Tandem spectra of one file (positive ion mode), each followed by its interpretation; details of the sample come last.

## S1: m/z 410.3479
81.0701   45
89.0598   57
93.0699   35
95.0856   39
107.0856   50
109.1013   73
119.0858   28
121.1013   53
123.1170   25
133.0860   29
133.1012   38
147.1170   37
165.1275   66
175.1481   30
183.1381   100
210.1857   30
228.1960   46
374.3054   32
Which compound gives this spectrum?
Ion formula C21H48NO6+; adduct and structure open. Likely class: Organooxygen compounds. This scan alone may not settle the call. Elutes at 10.6 min.
Fragment ions: 81.0701 C6H9+; 93.0699 C7H9+; 95.0856 C7H11+; 107.0856 C8H11+; 109.1013 C8H13+; 119.0858 C9H11+; 121.1013 C9H13+; 123.1170 C9H15+; 147.1170 C11H15+; 165.1275 C11H17O+; 175.1481 C13H19+; 183.1381 C11H19O2+; 210.1857 C13H24NO+

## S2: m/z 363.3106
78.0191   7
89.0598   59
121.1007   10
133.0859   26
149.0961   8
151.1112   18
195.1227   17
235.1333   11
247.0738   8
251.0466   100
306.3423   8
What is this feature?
Ion formula C20H43O5+; adduct and structure open. Likely class: Organooxygen compounds. Elutes at 10.8 min.
Fragment ions: 121.1007 C9H13+; 149.0961 C10H13O+; 151.1112 C10H15O+; 195.1227 C8H19O5+

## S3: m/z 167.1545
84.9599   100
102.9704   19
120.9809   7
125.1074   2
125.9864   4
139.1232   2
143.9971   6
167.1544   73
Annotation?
Tentative composition C10H19N2+. This spectrum alone may not be enough to confirm it. Much of the strong signal is not assigned to this ion. Elutes at 13.1 min.

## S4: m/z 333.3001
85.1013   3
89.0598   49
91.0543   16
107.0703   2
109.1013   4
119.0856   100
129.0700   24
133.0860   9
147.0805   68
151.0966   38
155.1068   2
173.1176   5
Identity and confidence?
Ion C19H41O4+, likely [M+H]+ of C19H40O4; structure open. This scan alone may not settle the call. Elutes at 10.9 min.
Structure candidates for C19H40O4 [M+H]+, most likely first: 1-[1-(1-decoxypropan-2-yloxy)propan-2-yloxy]propan-2-ol, CCCCCCCCCCOCC(C)OCC(C)OCC(C)O, p=23%; 2-[2-(2-tridecoxyethoxy)ethoxy]ethanol, CCCCCCCCCCCCCOCCOCCOCCO, p=10%; CC(CO)OCC(C)OCC(C)OC(C)(C)C(C)CC(C)(C)C, p=3%; other, p=64%
Fragment ions: 91.0543 C7H7+; 119.0856 C9H11+; 151.0966 C6H15O4+; 173.1176 C9H17O3+

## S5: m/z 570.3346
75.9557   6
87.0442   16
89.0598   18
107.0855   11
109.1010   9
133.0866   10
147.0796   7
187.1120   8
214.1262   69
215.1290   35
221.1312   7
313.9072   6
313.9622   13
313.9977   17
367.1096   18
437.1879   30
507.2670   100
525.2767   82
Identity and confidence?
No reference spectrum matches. No formula scored well. Precursor loses C2H7N to 525.2767. Small ions: 109.1010 C8H13+, 107.0855 C8H11+, 89.0598 C4H9O2+, 87.0442 C4H7O2+. Often a marker: 89.0598 (polyethylene glycol unit); isomers are possible. Elutes at 11.1 min.

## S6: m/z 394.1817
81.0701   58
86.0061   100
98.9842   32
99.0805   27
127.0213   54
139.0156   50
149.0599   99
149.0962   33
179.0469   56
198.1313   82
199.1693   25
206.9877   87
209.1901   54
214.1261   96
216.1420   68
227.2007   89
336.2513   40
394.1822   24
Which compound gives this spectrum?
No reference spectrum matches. Ranked ion formulas (unconfirmed): C17H33NO5PS+ 0.58. If right, neutral C17H32NO5PS, [M+H]+. If C17H33NO5PS+: main product ions: 227.2007 C14H27O2+, 216.1420 C11H22NOS+, 214.1261 C11H20NOS+, 209.1901 C14H25O+, 206.9877 C6H8O4PS+, 199.1693 C12H23O2+, 198.1313 C11H20NS+, 179.0469 C6H12O4P+, 149.0962 C10H13O+, 149.0599 C9H9O2+, 139.0156 C3H8O4P+, 127.0213 C6H7OS+, 99.0805 C6H11O+, 98.9842 H4O4P+, 86.0061 C3H4NS+, 81.0701 C6H9+. Elutes at 9.8 min.

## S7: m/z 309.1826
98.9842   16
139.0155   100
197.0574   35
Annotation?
Tentative composition C14H30O5P+. Elutes at 9.9 min.
Fragment ions: 98.9842 H4O4P+; 139.0155 C3H8O4P+; 197.0574 C6H14O5P+

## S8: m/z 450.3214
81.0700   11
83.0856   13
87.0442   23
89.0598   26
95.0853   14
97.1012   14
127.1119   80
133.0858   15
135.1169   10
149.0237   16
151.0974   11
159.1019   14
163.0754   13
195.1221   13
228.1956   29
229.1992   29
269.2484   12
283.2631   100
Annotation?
Tentative composition C26H44NO5+. Elutes at 10.9 min.
Fragment ions: 81.0700 C6H9+; 83.0856 C6H11+; 87.0442 C4H7O2+; 95.0853 C7H11+; 97.1012 C7H13+; 127.1119 C8H15O+; 135.1169 C10H15+; 149.0237 C8H5O3+; 151.0974 C6H15O4+; 159.1019 C8H15O3+; 163.0754 C10H11O2+; 195.1221 C8H19O5+; 228.1956 C13H26NO2+; 269.2484 C17H33O2+; 283.2631 C18H35O2+

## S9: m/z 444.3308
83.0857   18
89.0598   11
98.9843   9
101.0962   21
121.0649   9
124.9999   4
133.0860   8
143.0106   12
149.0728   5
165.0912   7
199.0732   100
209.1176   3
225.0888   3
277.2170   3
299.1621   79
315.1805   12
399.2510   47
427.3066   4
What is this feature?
Ion C24H46NO6+, likely [M+NH4]+ of C24H42O6; structure open. Much of the strong signal is not assigned to this ion. Elutes at 10.4 min.

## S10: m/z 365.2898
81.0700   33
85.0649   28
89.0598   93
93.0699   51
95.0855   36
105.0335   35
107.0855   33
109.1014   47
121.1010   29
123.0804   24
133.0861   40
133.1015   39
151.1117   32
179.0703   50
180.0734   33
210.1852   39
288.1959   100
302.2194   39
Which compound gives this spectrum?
Tentative composition C19H41O6+. This ion alone may not settle the call. Elutes at 9.9 min.
Fragment ions: 81.0700 C6H9+; 85.0649 C5H9O+; 89.0598 C4H9O2+; 93.0699 C7H9+; 95.0855 C7H11+; 105.0335 C7H5O+; 107.0855 C8H11+; 109.1014 C8H13+; 121.1010 C9H13+; 123.0804 C8H11O+; 151.1117 C10H15O+

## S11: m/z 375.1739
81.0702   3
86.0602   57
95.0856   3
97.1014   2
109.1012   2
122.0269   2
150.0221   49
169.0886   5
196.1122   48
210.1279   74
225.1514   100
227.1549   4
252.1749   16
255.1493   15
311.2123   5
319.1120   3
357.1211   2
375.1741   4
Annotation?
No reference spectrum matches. Ranked ion formulas (unconfirmed): C20H27N2O3S+ 0.78. If right, neutral C20H26N2O3S, [M+H]+. If C20H27N2O3S+: fragments: 311.2123 C20H27N2O+, 255.1493 C16H19N2O+, 252.1749 C18H22N+, 210.1279 C15H16N+, 196.1122 C14H14N+, 150.0221 C4H8NO3S+, 86.0602 C4H8NO+. Elutes at 9.8 min.

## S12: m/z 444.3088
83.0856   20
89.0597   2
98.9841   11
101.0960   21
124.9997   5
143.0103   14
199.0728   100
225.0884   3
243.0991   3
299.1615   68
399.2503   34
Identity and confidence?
Ion C20H47NO7P+, likely [M+NH4]+ of C20H43O7P; structure open. Elutes at 10.3 min.
Structure candidates for C20H43O7P [M+NH4]+, most likely first: CCCCCCOCCOP(=O)(OCCOCCCC)OCCOCCCC (in silico), p=10%; other, p=90%
Fragment ions: 83.0856 C6H11+; 98.9841 H4O4P+; 101.0960 C6H13O+; 124.9997 C2H6O4P+; 143.0103 C2H8O5P+; 199.0728 C6H16O5P+; 299.1615 C12H28O6P+; 399.2503 C18H40O7P+ (loss of C2H7N)

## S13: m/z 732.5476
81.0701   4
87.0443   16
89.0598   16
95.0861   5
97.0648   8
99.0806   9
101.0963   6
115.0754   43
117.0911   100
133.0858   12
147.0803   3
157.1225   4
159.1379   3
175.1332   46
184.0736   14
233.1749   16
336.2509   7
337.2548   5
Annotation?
Tentatively PPG (12), CC(O)COC(C)COC(C)COC(C)COC(C)COC(C)COC(C)COC(C)COC(C)COC(C)COC(C)COC(C)CO (C36H74O13, [M+NH4]+). Likely class: Organooxygen compounds. Elutes at 9.8 min.
Structure candidates for C36H74O13 [M+NH4]+, most likely first: PPG (12), CC(O)COC(C)COC(C)COC(C)COC(C)COC(C)COC(C)COC(C)COC(C)COC(C)COC(C)COC(C)CO, p=67%; OCCCOCCCOCCCOCCCOCCCOCCCOCCCOCCCOCCCOCCCOCCCOCCCO, p=5%; other, p=28%
Fragment ions: 81.0701 C6H9+; 87.0443 C4H7O2+; 89.0598 C4H9O2+; 95.0861 C7H11+; 97.0648 C6H9O+; 99.0806 C6H11O+; 101.0963 C6H13O+; 115.0754 C6H11O2+; 117.0911 C6H13O2+; 157.1225 C9H17O2+; 175.1332 C9H19O3+; 184.0736 C9H12O4+•; 233.1749 C12H25O4+

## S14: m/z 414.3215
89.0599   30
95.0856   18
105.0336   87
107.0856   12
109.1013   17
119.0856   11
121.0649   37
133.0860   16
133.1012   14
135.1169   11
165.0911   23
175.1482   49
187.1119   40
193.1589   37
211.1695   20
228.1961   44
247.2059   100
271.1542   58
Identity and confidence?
Ion formula C23H44NO5+; adduct and structure open. Elutes at 10.6 min.
Fragment ions: 95.0856 C7H11+; 105.0336 C7H5O+; 107.0856 C8H11+; 109.1013 C8H13+; 119.0856 C9H11+; 121.0649 C8H9O+; 135.1169 C10H15+; 165.0911 C10H13O2+; 175.1482 C13H19+; 187.1119 C13H15O+; 193.1589 C13H21O+; 211.1695 C13H23O2+; 228.1961 C13H26NO2+; 271.1542 C14H23O5+

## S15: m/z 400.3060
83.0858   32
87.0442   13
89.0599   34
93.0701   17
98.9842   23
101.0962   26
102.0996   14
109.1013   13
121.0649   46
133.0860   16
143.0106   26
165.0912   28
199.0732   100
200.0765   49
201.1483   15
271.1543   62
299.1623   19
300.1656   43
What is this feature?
Ion C22H42NO5+, likely [M+NH4]+ of C22H38O5; structure open. Likely class: Benzene and substituted derivatives. Elutes at 10.4 min.
Structure candidates for C22H38O5 [M+NH4]+, most likely first: Triton X-45(n=4), CC(C)(C)CC(C)(C)c1ccc(OCCOCCOCCOCCO)cc1, p=44%; other, p=56%
Fragment ions: 83.0858 C6H11+; 87.0442 C4H7O2+; 93.0701 C7H9+; 101.0962 C6H13O+; 109.1013 C8H13+; 121.0649 C8H9O+; 165.0912 C10H13O2+; 201.1483 C11H21O3+; 271.1543 C14H23O5+

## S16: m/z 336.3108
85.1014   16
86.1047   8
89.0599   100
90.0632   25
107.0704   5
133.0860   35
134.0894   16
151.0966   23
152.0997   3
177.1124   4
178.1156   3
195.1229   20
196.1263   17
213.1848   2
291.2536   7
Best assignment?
[M+NH4]+ of C18H38O4; probably Triethylene Glycol Monododecyl Ether, CCCCCCCCCCCCOCCOCCOCCO or a near isomer. Elutes at 10.2 min.
Structure candidates for C18H38O4 [M+NH4]+, most likely first: Triethylene Glycol Monododecyl Ether, CCCCCCCCCCCCOCCOCCOCCO, p=31%; other, p=69%
Fragment ions: 85.1014 C6H13+; 107.0704 C4H11O3+; 151.0966 C6H15O4+; 291.2536 C16H35O4+ (loss of C2H7N)

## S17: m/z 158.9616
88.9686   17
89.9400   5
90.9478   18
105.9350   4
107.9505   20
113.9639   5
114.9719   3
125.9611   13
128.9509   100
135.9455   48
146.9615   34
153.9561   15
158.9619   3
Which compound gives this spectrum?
Reads as inorganic or metal-containing ion. Elutes at 13.3 min.

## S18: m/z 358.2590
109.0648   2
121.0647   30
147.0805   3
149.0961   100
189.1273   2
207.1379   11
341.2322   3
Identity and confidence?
Tentative composition C19H36NO5+. This scan alone may not settle the call. Elutes at 9.7 min.
Fragment ions: 121.0647 C8H9O+; 149.0961 C10H13O+

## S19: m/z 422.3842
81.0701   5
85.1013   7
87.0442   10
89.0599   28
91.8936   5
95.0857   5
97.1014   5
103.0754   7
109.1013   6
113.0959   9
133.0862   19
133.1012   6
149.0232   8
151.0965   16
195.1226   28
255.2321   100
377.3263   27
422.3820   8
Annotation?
Ion C23H52NO5+, likely [M+NH4]+ of C23H48O5; structure open. Elutes at 10.8 min.
Structure candidates for C23H48O5 [M+NH4]+, most likely first: 2-[2-[2-(2-pentadecoxyethoxy)ethoxy]ethoxy]ethanol, CCCCCCCCCCCCCCCOCCOCCOCCOCCO, p=52%; CC(C)CCCC(C)CCCC(C)CCOCCOCCOCCOCCO, p=5%; other, p=43%
Fragment ions: 81.0701 C6H9+; 85.1013 C6H13+; 87.0442 C4H7O2+; 95.0857 C7H11+; 97.1014 C7H13+; 103.0754 C5H11O2+; 109.1013 C8H13+; 113.0959 C7H13O+; 151.0965 C6H15O4+; 195.1226 C8H19O5+; 377.3263 C21H45O5+ (loss of C2H7N); 422.3820 C23H52NO5+ (precursor)

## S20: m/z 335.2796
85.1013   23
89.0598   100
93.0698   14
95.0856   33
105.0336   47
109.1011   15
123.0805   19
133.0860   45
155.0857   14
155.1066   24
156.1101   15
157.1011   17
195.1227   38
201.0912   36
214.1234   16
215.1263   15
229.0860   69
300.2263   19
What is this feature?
Ion C18H39O5+, likely [M+H]+ of C18H38O5; structure open. This scan alone may not settle the call. Elutes at 10.2 min.
Structure candidates for C18H38O5 [M+H]+, most likely first: 2-[2-[2-(2-decoxyethoxy)ethoxy]ethoxy]ethanol, CCCCCCCCCCOCCOCCOCCOCCO, p=30%; 2-[2-[2-[2-(3-methylnonoxy)ethoxy]ethoxy]ethoxy]ethanol, CCCCCCC(C)CCOCCOCCOCCOCCO, p=6%; 2-[2-[2-[2-(8-methylnonoxy)ethoxy]ethoxy]ethoxy]ethanol, CC(C)CCCCCCCOCCOCCOCCOCCO, p=5%; 2-[2-[2-[2-(7-methylnonoxy)ethoxy]ethoxy]ethoxy]ethanol, CCC(C)CCCCCCOCCOCCOCCOCCO, p=3%; other, p=56%
Fragment ions: 85.1013 C6H13+; 93.0698 C7H9+; 95.0856 C7H11+; 109.1011 C8H13+; 123.0805 C8H11O+; 155.1066 C9H15O2+; 195.1227 C8H19O5+

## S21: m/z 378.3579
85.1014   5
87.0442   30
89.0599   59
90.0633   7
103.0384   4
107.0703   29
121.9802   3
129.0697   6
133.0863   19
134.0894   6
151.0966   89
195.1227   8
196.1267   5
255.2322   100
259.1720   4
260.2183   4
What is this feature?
Ion formula C21H48NO4+; adduct and structure open. Likely class: Organooxygen compounds. Elutes at 10.9 min.
Fragment ions: 85.1014 C6H13+; 87.0442 C4H7O2+; 107.0703 C4H11O3+; 151.0966 C6H15O4+

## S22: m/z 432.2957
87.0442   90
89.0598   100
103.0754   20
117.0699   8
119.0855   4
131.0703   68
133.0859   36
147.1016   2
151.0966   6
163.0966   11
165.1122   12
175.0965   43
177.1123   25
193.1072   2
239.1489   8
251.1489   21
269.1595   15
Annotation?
Tentative composition C22H42NO7+. Elutes at 9.6 min.
Fragment ions: 87.0442 C4H7O2+; 89.0598 C4H9O2+; 103.0754 C5H11O2+; 117.0699 C9H9+; 131.0703 C6H11O3+; 151.0966 C6H15O4+; 163.0966 C7H15O4+; 165.1122 C7H17O4+; 175.0965 C8H15O4+; 177.1123 C8H17O4+; 239.1489 C10H23O6+; 251.1489 C11H23O6+; 269.1595 C11H25O7+

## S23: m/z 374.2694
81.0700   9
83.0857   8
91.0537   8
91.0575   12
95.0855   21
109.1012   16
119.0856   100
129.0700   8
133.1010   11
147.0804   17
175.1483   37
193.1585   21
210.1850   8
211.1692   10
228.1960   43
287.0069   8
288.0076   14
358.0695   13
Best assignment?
Ion C23H36NO3+, likely [M+H]+ of C23H35NO3; structure open. Elutes at 11.0 min.
Fragment ions: 81.0700 C6H9+; 83.0857 C6H11+; 91.0537 C7H7+; 95.0855 C7H11+; 109.1012 C8H13+; 119.0856 C9H11+; 129.0700 C10H9+; 147.0804 C10H11O+; 175.1483 C13H19+; 193.1585 C13H21O+; 210.1850 C13H24NO+; 211.1692 C13H23O2+; 228.1960 C13H26NO2+

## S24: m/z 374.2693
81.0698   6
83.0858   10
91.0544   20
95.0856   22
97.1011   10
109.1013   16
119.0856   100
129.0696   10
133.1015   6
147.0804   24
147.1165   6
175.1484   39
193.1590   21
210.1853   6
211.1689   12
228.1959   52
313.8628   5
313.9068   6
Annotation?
Ion C23H36NO3+, likely [M+H]+ of C23H35NO3; structure open. Elutes at 11.1 min.
Fragment ions: 81.0698 C6H9+; 83.0858 C6H11+; 91.0544 C7H7+; 95.0856 C7H11+; 97.1011 C7H13+; 109.1013 C8H13+; 119.0856 C9H11+; 129.0696 C10H9+; 147.0804 C10H11O+; 147.1165 C11H15+; 175.1484 C13H19+; 193.1590 C13H21O+; 210.1853 C13H24NO+; 211.1689 C13H23O2+; 228.1959 C13H26NO2+

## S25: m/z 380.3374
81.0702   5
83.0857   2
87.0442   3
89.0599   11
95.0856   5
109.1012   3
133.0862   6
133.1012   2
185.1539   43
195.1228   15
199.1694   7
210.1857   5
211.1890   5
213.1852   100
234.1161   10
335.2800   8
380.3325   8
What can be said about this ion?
Ion formula C20H46NO5+; adduct and structure open. Much of the strong signal is not assigned to this ion. Elutes at 10.2 min.

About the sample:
Source given for the study: Ocean Environmental Samples
Acquired on: Q Exactive
Study design: Environmental ocean samples from a plumes and blooms study were profiled by untargeted LC-MS on a Q Exactive. Domoic acid and related standards are included as reference compounds.
Run details: method: Q Exactive LC-MS
Project: 220420 PlumesBlooms EnvMetabOrbi
